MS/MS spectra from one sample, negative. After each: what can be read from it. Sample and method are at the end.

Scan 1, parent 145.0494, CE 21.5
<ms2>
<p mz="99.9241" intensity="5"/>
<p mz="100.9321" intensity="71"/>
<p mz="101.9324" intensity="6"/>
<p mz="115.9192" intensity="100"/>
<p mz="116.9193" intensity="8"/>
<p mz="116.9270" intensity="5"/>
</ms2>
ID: Likely inorganic or metal-containing ion. The spectrum may be mixed. RT = 326 s

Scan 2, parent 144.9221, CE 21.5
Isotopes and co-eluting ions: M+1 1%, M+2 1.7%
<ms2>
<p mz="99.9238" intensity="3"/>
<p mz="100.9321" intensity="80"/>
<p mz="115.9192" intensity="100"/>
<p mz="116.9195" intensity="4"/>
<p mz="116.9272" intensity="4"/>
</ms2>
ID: Likely inorganic or metal-containing ion. RT = 326 s

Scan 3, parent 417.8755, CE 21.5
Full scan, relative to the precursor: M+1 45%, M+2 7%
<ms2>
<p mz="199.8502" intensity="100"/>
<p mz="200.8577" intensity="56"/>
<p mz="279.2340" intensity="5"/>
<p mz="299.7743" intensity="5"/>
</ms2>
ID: Likely inorganic or metal-containing ion. RT = 326 s

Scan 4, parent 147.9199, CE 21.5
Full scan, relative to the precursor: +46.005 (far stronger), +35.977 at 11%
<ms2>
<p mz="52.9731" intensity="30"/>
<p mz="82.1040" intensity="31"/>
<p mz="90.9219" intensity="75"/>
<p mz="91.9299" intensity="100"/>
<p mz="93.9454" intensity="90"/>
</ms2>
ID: Likely inorganic or metal-containing ion. RT = 326 s

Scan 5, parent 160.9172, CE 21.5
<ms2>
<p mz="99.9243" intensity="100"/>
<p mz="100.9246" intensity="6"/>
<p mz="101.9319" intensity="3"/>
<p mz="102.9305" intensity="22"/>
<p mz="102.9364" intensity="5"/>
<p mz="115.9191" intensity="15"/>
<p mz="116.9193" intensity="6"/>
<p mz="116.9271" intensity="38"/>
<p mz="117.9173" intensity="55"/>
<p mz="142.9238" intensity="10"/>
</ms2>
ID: Likely inorganic or metal-containing ion. The spectrum may be mixed. RT = 327 s

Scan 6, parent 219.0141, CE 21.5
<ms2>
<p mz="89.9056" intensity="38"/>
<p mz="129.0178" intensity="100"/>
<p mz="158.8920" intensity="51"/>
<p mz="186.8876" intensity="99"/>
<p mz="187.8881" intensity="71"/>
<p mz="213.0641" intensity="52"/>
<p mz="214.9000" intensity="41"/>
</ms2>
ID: Likely inorganic or metal-containing ion. The spectrum may be mixed. RT = 327 s

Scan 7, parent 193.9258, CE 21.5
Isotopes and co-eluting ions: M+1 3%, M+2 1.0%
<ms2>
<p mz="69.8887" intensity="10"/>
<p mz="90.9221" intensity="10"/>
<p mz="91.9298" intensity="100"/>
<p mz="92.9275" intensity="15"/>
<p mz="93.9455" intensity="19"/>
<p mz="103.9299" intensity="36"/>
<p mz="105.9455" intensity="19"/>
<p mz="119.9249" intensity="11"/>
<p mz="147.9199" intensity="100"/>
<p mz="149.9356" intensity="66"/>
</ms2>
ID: Likely inorganic or metal-containing ion. RT = 328 s

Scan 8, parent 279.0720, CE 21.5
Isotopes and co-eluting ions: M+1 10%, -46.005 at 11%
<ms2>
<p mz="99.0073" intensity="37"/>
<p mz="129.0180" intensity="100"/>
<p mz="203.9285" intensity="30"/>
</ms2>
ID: Best ion formula, uncertain: C10H15O9-. RT = 328 s

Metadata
Organism: Solanum lycopersicum
Mass spectrometer: Thermo Q Exactive Plus Orbitrap
Material: roots
Method: C30 reversed phase, negative mode
Treatment: hypoxia (48 h waterlogging)
Strain: Moneymaker
Extract: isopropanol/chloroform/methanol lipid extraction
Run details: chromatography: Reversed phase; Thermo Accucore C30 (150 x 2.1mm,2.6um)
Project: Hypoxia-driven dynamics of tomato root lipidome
